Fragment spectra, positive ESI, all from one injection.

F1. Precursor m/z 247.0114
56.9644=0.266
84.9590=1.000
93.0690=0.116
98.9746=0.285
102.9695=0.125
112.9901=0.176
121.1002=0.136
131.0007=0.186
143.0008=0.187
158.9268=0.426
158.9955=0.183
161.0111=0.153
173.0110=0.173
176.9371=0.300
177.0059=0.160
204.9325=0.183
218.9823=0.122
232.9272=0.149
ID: Reads as calcium adduct ion (CaC7H11O7+). RT = 446 s

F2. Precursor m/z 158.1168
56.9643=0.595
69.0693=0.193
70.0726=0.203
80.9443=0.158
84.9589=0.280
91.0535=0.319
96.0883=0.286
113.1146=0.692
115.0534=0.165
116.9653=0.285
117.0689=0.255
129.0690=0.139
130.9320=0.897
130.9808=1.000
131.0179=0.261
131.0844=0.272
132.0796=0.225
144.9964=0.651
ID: Ion formula probably C8H16NO2+. Much of the strong signal is not assigned to this ion. RT = 446 s

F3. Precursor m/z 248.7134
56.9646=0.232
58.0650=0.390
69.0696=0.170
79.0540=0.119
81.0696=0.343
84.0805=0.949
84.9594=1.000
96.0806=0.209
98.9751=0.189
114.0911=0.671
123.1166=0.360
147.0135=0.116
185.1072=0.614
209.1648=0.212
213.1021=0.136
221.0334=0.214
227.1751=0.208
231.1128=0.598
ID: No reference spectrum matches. No confident formula. RT = 446 s

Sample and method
Species: Homo sapiens
MS platform: Orbitrap Fusion Lumos
Preparation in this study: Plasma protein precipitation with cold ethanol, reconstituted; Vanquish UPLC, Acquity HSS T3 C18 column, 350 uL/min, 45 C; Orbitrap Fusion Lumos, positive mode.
Group: suite 2 material B
Method: C18 HSS T3, positive mode
Material: plasma (NIST RM 8231 suite)
Extract: cold ethanol protein precipitation
Data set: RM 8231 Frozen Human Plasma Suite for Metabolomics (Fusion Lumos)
